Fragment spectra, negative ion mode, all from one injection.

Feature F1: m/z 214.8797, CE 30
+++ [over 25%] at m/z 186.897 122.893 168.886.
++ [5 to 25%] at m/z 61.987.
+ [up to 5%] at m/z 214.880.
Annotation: Reads as inorganic or metal-containing ion. Confidence 0.80. Observed at 248 s.

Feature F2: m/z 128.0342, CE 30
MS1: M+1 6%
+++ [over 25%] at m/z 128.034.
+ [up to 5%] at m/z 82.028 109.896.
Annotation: The ion is C5H6NO3-. Likely class: Carboxylic acids and derivatives. This scan alone may not settle the call. Confidence 0.97. Observed at 248 s.
Assigned peaks: 82.028 = C4H4NO- (loss of CH2O2) | 128.034 = C5H6NO3- precursor

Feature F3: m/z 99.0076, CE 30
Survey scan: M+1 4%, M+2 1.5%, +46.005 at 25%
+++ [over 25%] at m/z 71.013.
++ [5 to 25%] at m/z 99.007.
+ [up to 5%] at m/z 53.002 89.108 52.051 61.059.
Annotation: The ion is C4H3O3-. This scan alone may not settle the call. Confidence 0.98. Observed at 249 s.
Assigned peaks: 71.013 = C3H3O2- (loss of CO) | 99.007 = C4H3O3- precursor

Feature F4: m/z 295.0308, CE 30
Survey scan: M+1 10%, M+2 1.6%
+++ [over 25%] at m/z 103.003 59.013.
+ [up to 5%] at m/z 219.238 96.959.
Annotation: Ion formula probably C9H11O11-. This scan alone may not settle the call. Confidence 0.86. Observed at 253 s.
Chance of each structure for C9H12O11 [M-H]-: 0.19 O=C1OC(O)(CO)C(=O)OC(O)(CO)C(=O)OC1CO | 0.06 O=COC1OC(OC(C(=O)O)C(=O)O)C(O)C(O)C1O | 0.75 other
Assigned peaks: 59.013 = C2H3O2- | 103.003 = C3H3O4- (loss of C6H8O7)

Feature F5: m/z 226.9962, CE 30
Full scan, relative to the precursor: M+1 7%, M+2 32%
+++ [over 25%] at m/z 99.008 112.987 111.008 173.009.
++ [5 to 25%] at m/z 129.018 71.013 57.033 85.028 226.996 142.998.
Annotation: Likely formula C6H9ClO7 ([M-H]-, ion C6H8ClO7-). Confidence 0.81. Observed at 254 s.
Chance of each structure: 0.08 O=C1OC(C(O)CO)C2(O)OC12O as [M+Cl]- | 0.07 5-[(1S)-1,2-dihydroxyethyl]-4-hydroperoxyoxolane-2,3-dione, O=C1OC(C(O)CO)C(OO)C1=O as [M+Cl]- | 0.06 5-[(1S)-1,2-dihydroxyethyl]-3,3-dihydroxyoxolane-2,4-dione, O=C1OC(C(O)CO)C(=O)C1(O)O as [M+Cl]- | 0.04 O=C(O)C(O)C(O)C(Cl)C(O)C(=O)O as [M-H]- (in silico) | 0.75 other
Assigned peaks: 57.033 = C3H5O- (loss of C3H3ClO6) | 71.013 = C3H3O2- (loss of C3H5ClO5) | 85.028 = C4H5O2- (loss of C2H3ClO5) | 99.008 = C4H3O3- (loss of C2H5ClO4) | 111.008 = C5H3O3- (loss of CH5ClO4) | 112.987 = C4HO4- (loss of C2H7ClO3) | 129.018 = C5H5O4- (loss of CH3ClO3) | 142.998 = C5H3O5- (loss of CH5ClO2) | 173.009 = C6H5O6- (loss of H3ClO) | 226.996 = C6H8ClO7- precursor

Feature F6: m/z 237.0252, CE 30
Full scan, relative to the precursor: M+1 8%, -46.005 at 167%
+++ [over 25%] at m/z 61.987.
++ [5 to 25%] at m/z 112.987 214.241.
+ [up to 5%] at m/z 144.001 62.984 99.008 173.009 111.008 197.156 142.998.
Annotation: Reads as inorganic or metal-containing ion. Confidence 0.80. Observed at 252 s.

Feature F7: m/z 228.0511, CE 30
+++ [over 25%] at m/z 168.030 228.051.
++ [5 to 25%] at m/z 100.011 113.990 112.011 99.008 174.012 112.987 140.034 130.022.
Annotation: Mass differences fit C2H4O2 to 168.030. Formula candidates: C9H10NO6- (score 0.69, explains 53%). If right, neutral C9H11NO6, [M-H]-. If C9H10NO6-: fragment formulas: 168.030 C7H6NO4-, 140.034 C6H6NO3-, 112.987 C4HO4-, 99.008 C4H3O3-. The spectrum may be mixed. Observed at 253 s.

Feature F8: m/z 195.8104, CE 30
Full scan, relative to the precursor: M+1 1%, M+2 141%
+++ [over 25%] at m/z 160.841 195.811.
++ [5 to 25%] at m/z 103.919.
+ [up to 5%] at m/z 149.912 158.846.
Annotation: Reads as inorganic or metal-containing ion. Confidence 0.80. Observed at 248 s.

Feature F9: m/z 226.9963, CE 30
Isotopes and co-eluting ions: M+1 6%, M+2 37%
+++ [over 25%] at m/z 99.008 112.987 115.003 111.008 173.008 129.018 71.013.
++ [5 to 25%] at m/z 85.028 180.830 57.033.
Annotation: Likely formula C6H9ClO7 ([M-H]-, ion C6H8ClO7-). Confidence 0.78. Observed at 247 s.
Chance of each structure: 0.08 O=C1OC(C(O)CO)C2(O)OC12O as [M+Cl]- | 0.07 5-[(1S)-1,2-dihydroxyethyl]-4-hydroperoxyoxolane-2,3-dione, O=C1OC(C(O)CO)C(OO)C1=O as [M+Cl]- | 0.06 5-[(1S)-1,2-dihydroxyethyl]-3,3-dihydroxyoxolane-2,4-dione, O=C1OC(C(O)CO)C(=O)C1(O)O as [M+Cl]- | 0.04 O=C(O)C(O)C(O)C(Cl)C(O)C(=O)O as [M-H]- (in silico) | 0.75 other
Assigned peaks: 57.033 = C3H5O- (loss of C3H3ClO6) | 71.013 = C3H3O2- (loss of C3H5ClO5) | 85.028 = C4H5O2- (loss of C2H3ClO5) | 99.008 = C4H3O3- (loss of C2H5ClO4) | 111.008 = C5H3O3- (loss of CH5ClO4) | 112.987 = C4HO4- (loss of C2H7ClO3) | 115.003 = C4H3O4- (loss of C2H5ClO3) | 129.018 = C5H5O4- (loss of CH3ClO3) | 173.008 = C6H5O6- (loss of H3ClO)

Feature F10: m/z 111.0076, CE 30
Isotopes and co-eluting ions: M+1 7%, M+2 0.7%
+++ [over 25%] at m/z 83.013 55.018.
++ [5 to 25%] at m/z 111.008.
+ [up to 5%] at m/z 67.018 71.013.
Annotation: Likely formula C5H4O3 ([M-H]-, ion C5H3O3-). Confidence 0.87. Observed at 251 s.
Chance of each structure for C5H4O3 [M-H]-: 0.10 3-hydroxy-2H-pyran-2-one, O=c1occcc1O | 0.07 3-Hydroxy-4H-pyran-4-one, O=c1ccocc1O | 0.06 4-hydroxyfuran-3-carbaldehyde, O=Cc1cocc1O | 0.04 5-hydroxyfuran-2-carbaldehyde, O=Cc1ccc(O)o1 | 0.03 5-oxo-2H-furan-3-carbaldehyde, O=CC1=CC(=O)OC1 | 0.70 other
Assigned peaks: 55.018 = C3H3O- (loss of C2O2) | 83.013 = C4H3O2- (loss of CO) | 111.008 = C5H3O3- precursor

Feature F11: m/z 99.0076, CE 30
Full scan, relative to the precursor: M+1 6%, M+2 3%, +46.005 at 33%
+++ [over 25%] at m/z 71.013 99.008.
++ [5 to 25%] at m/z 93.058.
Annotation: The ion is C4H3O3-. This scan alone may not settle the call. Confidence 0.98. Observed at 245 s.
Assigned peaks: 71.013 = C3H3O2- (loss of CO) | 99.008 = C4H3O3- precursor

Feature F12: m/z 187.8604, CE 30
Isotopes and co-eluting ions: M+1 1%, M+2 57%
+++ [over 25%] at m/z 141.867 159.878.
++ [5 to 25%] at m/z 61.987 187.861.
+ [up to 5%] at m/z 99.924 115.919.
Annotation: Reads as inorganic or metal-containing ion. Confidence 0.80. Observed at 249 s.

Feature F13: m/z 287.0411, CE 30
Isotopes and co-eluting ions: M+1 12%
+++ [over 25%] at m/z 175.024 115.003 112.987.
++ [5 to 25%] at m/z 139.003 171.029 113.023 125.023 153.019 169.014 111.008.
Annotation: Ion formula probably C11H11O9-. Confidence 0.76. Observed at 254 s.
Assigned peaks: 111.008 = C5H3O3- (loss of C6H8O6) | 112.987 = C4HO4- (loss of C7H10O5) | 113.023 = C5H5O3- (loss of C6H6O6) | 115.003 = C4H3O4- (loss of C7H8O5) | 125.023 = C6H5O3- (loss of C5H6O6) | 153.019 = C7H5O4- (loss of C4H6O5) | 169.014 = C7H5O5- (loss of C4H6O4) | 171.029 = C7H7O5- (loss of C4H4O4) | 175.024 = C6H7O6- (loss of C5H4O3)

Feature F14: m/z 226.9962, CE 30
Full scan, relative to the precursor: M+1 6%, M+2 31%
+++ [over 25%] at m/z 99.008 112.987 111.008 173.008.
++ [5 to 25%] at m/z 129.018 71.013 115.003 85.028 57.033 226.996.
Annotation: Likely formula C6H9ClO7 ([M-H]-, ion C6H8ClO7-). Confidence 0.81. Observed at 250 s.
Chance of each structure: 0.08 O=C1OC(C(O)CO)C2(O)OC12O as [M+Cl]- | 0.07 5-[(1S)-1,2-dihydroxyethyl]-4-hydroperoxyoxolane-2,3-dione, O=C1OC(C(O)CO)C(OO)C1=O as [M+Cl]- | 0.06 5-[(1S)-1,2-dihydroxyethyl]-3,3-dihydroxyoxolane-2,4-dione, O=C1OC(C(O)CO)C(=O)C1(O)O as [M+Cl]- | 0.04 O=C(O)C(O)C(O)C(Cl)C(O)C(=O)O as [M-H]- (in silico) | 0.75 other
Assigned peaks: 57.033 = C3H5O- (loss of C3H3ClO6) | 71.013 = C3H3O2- (loss of C3H5ClO5) | 85.028 = C4H5O2- (loss of C2H3ClO5) | 99.008 = C4H3O3- (loss of C2H5ClO4) | 111.008 = C5H3O3- (loss of CH5ClO4) | 112.987 = C4HO4- (loss of C2H7ClO3) | 115.003 = C4H3O4- (loss of C2H5ClO3) | 129.018 = C5H5O4- (loss of CH3ClO3) | 173.008 = C6H5O6- (loss of H3ClO) | 226.996 = C6H8ClO7- precursor

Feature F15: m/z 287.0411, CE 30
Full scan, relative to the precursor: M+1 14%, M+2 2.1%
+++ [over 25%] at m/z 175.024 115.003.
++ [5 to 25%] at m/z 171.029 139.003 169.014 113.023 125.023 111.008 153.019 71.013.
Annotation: Ion formula probably C11H11O9-. Confidence 0.76. Observed at 247 s.
Assigned peaks: 71.013 = C3H3O2- | 111.008 = C5H3O3- (loss of C6H8O6) | 113.023 = C5H5O3- (loss of C6H6O6) | 115.003 = C4H3O4- (loss of C7H8O5) | 125.023 = C6H5O3- (loss of C5H6O6) | 153.019 = C7H5O4- (loss of C4H6O5) | 169.014 = C7H5O5- (loss of C4H6O4) | 171.029 = C7H7O5- (loss of C4H4O4) | 175.024 = C6H7O6- (loss of C5H4O3)

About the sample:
Organism or sample type: Arabidopsis thaliana
Instrument: Thermo Q Exactive HF hybrid Orbitrap
Material: plant tissue
Method: HILIC amide, negative mode
Dataset: Arabidopsis Nit1 knockout metabolomics
